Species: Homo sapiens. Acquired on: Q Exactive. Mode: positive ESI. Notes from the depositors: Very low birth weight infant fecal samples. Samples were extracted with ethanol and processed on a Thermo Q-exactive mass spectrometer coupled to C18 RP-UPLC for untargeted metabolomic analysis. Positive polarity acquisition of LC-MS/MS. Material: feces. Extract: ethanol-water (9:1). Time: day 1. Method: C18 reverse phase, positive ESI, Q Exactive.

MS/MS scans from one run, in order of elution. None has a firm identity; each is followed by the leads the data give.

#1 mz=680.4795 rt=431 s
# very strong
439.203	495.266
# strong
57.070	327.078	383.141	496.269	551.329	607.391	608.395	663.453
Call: [M+NH4]+ of C42H63O4P, probably Tris(2,4-di-tert-butylphenyl)phosphate, CC(C)(C)c1ccc(OP(=O)(Oc2ccc(C(C)(C)C)cc2C(C)(C)C)Oc2ccc(C(C)(C)C)cc2C(C)(C)C)c(C(C)(C)C)c1.
Fragment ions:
  663.453: C42H64O4P+
  607.391: C38H56O4P+
  551.329: C34H48O4P+
  495.266: C30H40O4P+
  439.203: C26H32O4P+
  383.141: C22H24O4P+
  327.078: C18H16O4P+
  57.070: C4H9+ (*C(C)(C)C)
Possible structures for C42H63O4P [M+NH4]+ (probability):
  Tris(2,4-di-tert-butylphenyl)phosphate, CC(C)(C)c1ccc(OP(=O)(Oc2ccc(C(C)(C)C)cc2C(C)(C)C)Oc2ccc(C(C)(C)C)cc2C(C)(C)C)c(C(C)(C)C)c1 (0.86)
  not listed (0.14)

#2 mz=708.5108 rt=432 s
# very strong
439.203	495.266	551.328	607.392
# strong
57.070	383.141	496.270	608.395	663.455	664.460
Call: Precursor loses C2H7N to 663.455. Low-mass fragments fit 57.070 C4H9+. No formula scored well. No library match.

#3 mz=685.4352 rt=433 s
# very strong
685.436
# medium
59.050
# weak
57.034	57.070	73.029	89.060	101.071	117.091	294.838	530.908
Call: [M+Na]+ of C42H63O4P, probably Tris(2,4-di-tert-butylphenyl)phosphate, CC(C)(C)c1ccc(OP(=O)(Oc2ccc(C(C)(C)C)cc2C(C)(C)C)Oc2ccc(C(C)(C)C)cc2C(C)(C)C)c(C(C)(C)C)c1. Class: Organic phosphoric acids and derivatives. This ion alone may not settle the call.
Fragment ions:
  685.436: C42H63NaO4P+ (precursor)
  59.050: C3H7O+
  57.070: C4H9+ (*C(C)(C)C)
  57.034: C3H5O+

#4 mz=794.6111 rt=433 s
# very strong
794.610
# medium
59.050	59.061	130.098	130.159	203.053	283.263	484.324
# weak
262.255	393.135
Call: Likely the lipid HexCer 38:1;O3 (C44H85NO9, [M+Na]+). This ion alone may not settle the call.
Fragment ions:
  794.610: C44H85NNaO9+ (precursor)
  283.263: C18H35O2+
  203.053: C6H12NaO6+
  130.159: C8H20N+
  59.050: C3H7O+

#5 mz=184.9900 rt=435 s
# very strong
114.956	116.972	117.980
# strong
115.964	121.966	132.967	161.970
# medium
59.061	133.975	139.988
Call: Likely inorganic or metal-containing ion.

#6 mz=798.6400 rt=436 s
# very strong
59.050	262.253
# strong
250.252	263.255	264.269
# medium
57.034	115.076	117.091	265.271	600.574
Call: Tentatively the lipid HexCer 40:2;O3 (C46H87NO9, [M+H]+). This scan alone may not settle the call.
Fragment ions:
  600.574: C40H74NO2+
  264.269: C18H34N+
  262.253: C18H32N+
  250.252: C17H32N+
  117.091: C6H13O2+
  115.076: C6H11O2+
  59.050: C3H7O+
  57.034: C3H5O+

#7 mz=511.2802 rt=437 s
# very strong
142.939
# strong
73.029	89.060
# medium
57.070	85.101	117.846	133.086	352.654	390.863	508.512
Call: Low-mass fragments fit 89.060 C4H9O2+, 85.101 C6H13+, 73.029 C3H5O2+, 57.070 C4H9+. Often a marker: 89.060 (polyethylene glycol unit); isomers are possible. No formula scored well. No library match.

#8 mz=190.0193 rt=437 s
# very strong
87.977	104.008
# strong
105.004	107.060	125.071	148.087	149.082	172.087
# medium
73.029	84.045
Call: No formula scored well. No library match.

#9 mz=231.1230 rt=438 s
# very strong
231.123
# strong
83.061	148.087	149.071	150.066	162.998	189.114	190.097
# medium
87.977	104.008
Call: Best ion formula, uncertain: C12H15N4O+.
Fragment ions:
  231.123: C12H15N4O+ (precursor)
  190.097: C10H12N3O+
  189.114: C10H13N4+
  150.066: C7H8N3O+
  149.071: C8H9N2O+
  148.087: C8H10N3+
  83.061: C4H7N2+

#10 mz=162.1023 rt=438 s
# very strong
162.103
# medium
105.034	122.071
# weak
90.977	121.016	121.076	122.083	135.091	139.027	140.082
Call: Likely formula C9H11N3 ([M+H]+, ion C9H12N3+).

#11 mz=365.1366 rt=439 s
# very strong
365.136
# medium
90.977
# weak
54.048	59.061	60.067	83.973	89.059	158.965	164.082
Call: The ion is C20H22NaO5+. This ion alone may not settle the call.

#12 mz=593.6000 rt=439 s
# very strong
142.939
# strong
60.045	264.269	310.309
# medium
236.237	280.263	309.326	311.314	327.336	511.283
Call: The ion is C38H77N2O2+. Much of the strong signal is not assigned to this ion.

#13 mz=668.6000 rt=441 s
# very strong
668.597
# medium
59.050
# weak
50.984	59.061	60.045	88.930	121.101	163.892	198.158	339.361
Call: Low-mass fragments fit 121.101 C9H13+, 60.045 C2H6NO+, 59.061 C2H7N2+, 59.050 C3H7O+. No formula scored well. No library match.

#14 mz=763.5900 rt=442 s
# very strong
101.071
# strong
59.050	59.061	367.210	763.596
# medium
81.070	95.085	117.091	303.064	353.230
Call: Low-mass fragments fit 101.071 C4H9N2O+, 95.085 C7H11+, 81.070 C6H9+, 59.061 C2H7N2+, 59.050 C3H7O+. No formula scored well. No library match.

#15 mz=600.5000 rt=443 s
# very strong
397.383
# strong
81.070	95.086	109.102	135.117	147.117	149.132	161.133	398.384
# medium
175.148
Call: Likely formula C38H62O4 ([M+NH4]+, ion C38H66NO4+). This scan alone may not settle the call.
Fragment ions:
  397.383: C29H49+
  175.148: C13H19+
  161.133: C12H17+
  149.132: C11H17+
  147.117: C11H15+
  135.117: C10H15+
  109.102: C8H13+
  95.086: C7H11+
  81.070: C6H9+

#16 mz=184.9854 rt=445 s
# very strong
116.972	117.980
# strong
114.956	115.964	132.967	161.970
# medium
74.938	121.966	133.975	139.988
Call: Likely inorganic or metal-containing ion.

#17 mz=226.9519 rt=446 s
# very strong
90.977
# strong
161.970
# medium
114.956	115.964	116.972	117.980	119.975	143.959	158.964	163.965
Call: Likely inorganic or metal-containing ion.

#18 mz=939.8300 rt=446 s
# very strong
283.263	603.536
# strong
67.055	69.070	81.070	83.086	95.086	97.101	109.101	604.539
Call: Low-mass fragments fit 109.101 C8H13+, 97.101 C7H13+, 95.086 C7H11+, 83.086 C6H11+, 81.070 C6H9+, 69.070 C5H9+, 67.055 C5H7+. No formula scored well. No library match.

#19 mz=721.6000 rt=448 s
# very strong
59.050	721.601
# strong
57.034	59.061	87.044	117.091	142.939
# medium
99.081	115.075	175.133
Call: Low-mass fragments fit 87.044 C4H7O2+, 59.061 C2H7N2+, 59.050 C3H7O+, 57.034 C3H5O+. Formula candidates: C43H82N2O4P+ (score 0.14, explains 75%). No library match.

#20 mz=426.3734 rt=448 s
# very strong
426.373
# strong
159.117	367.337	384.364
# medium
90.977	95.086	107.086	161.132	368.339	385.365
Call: Best ion formula, uncertain: C29H48NO+.
Fragment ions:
  426.373: C29H48NO+ (precursor)
  384.364: C27H46N+
  367.337: C27H43+
  161.132: C12H17+
  159.117: C12H15+
  107.086: C8H11+
  95.086: C7H11+
Possible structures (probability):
  CC(=O)NC1CCC2(C)C(=CC=C3C2CCC2(C)C3CCC2C(C)CCCC(C)C)C1 as [M+H]+ (0.07)
  CC(=O)NC1CC2C3CCC(C(C)CCCC(C)C)C3(C)CCC2C2(C)CCC(O)CC12O as [M+H-2H2O]+ (0.04)
  not listed (0.89)

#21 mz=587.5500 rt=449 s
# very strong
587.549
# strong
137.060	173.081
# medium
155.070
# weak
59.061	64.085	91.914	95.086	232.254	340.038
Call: Likely inorganic or metal-containing ion. This scan alone may not settle the call.

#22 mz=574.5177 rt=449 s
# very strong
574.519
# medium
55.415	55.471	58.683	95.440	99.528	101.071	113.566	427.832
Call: Best ion formula, uncertain: C37H68NO3+. This scan alone may not settle the call.

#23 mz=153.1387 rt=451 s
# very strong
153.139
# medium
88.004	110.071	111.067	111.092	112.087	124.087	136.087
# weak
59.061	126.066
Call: Best ion formula, uncertain: C9H17N2+. This scan alone may not settle the call.

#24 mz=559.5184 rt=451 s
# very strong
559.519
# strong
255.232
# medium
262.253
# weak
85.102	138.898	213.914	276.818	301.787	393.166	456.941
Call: Tentatively N-[2-(hexadecanoylamino)ethyl]hexadecanamide, CCCCCCCCCCCCCCCC(=O)NCCNC(=O)CCCCCCCCCCCCCCC or a related isomer (C34H68N2O2, [M+Na]+). Class: Fatty Acyls. This ion alone may not settle the call.
Fragment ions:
  559.519: C34H68N2NaO2+ (precursor)
  262.253: C18H32N+
  255.232: C16H31O2+
  85.102: C6H13+

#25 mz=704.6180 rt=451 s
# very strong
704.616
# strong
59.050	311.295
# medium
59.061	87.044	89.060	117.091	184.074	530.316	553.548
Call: Likely the lipid Cer 42:1;O4 (C42H83NO5, [M+Na]+). This ion alone may not settle the call.
Fragment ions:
  704.616: C42H83NNaO5+ (precursor)
  311.295: C20H39O2+
  117.091: C6H13O2+
  87.044: C4H7O2+
  59.050: C3H7O+

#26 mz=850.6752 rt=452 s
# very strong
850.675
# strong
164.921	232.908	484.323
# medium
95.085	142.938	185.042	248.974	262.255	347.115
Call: Best ion formula, uncertain: C48H93NNaO9+. This scan alone may not settle the call.

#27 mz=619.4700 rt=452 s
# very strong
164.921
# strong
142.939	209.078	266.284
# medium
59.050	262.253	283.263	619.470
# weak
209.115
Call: Best ion formula, uncertain: C39H64NaO4+. This ion alone may not settle the call. Much of the strong signal is not assigned to this ion.

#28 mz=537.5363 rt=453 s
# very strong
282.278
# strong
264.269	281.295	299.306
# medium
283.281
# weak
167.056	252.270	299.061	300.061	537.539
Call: Likely N-[2-(hexadecanoylamino)ethyl]hexadecanamide, CCCCCCCCCCCCCCCC(=O)NCCNC(=O)CCCCCCCCCCCCCCC or a close isomer (C34H68N2O2, [M+H]+).
Fragment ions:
  537.539: C34H69N2O2+ (precursor)
  299.306: C18H39N2O+
  282.278: C18H36NO+
  281.295: C18H37N2+
  264.269: C18H34N+
Possible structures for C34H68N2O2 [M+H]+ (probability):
  N-[2-(hexadecanoylamino)ethyl]hexadecanamide, CCCCCCCCCCCCCCCC(=O)NCCNC(=O)CCCCCCCCCCCCCCC (0.71)
  not listed (0.29)

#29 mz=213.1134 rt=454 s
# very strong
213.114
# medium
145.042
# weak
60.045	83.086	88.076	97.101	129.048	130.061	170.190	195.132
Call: Best ion formula, uncertain: C12H13N4+. This ion alone may not settle the call.

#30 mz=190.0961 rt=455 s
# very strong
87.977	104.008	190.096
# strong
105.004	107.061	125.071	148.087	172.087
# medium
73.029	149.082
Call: Precursor loses C2H2O to 148.087. Low-mass fragments fit 107.061 C6H7N2+. No formula scored well. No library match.

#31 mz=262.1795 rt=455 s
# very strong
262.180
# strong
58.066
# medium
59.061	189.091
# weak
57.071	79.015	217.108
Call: The ion is C16H24NO2+. This scan alone may not settle the call.
Fragment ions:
  262.180: C16H24NO2+ (precursor)
  189.091: C12H13O2+
  58.066: C3H8N+
  57.071: C4H9+

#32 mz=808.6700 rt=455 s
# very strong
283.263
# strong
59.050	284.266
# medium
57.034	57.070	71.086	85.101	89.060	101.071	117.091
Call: Tentatively the lipid HexCer 42:2;O3 (C48H91NO9, [M+H-H2O]+). This scan alone may not settle the call.
Fragment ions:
  283.263: C18H35O2+
  117.091: C6H13O2+
  85.101: C6H13+
  71.086: C5H11+
  59.050: C3H7O+
  57.070: C4H9+
  57.034: C3H5O+

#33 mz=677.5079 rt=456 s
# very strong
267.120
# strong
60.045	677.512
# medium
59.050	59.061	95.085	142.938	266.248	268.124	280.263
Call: Low-mass fragments fit 95.085 C7H11+, 60.045 C2H6NO+, 59.050 C3H7O+. Formula candidates: C39H69N2O7+ (score 0.09, explains 73%). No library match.

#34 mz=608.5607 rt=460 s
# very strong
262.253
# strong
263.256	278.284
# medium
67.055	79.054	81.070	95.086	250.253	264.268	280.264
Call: Tentatively the lipid Cer 38:2;O3 (C38H73NO4, [M+H]+).
Fragment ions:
  280.264: C18H34NO+
  278.284: C19H36N+
  264.268: C18H34N+
  262.253: C18H32N+
  250.253: C17H32N+
  95.086: C7H11+
  81.070: C6H9+
  79.054: C6H7+
  67.055: C5H7+
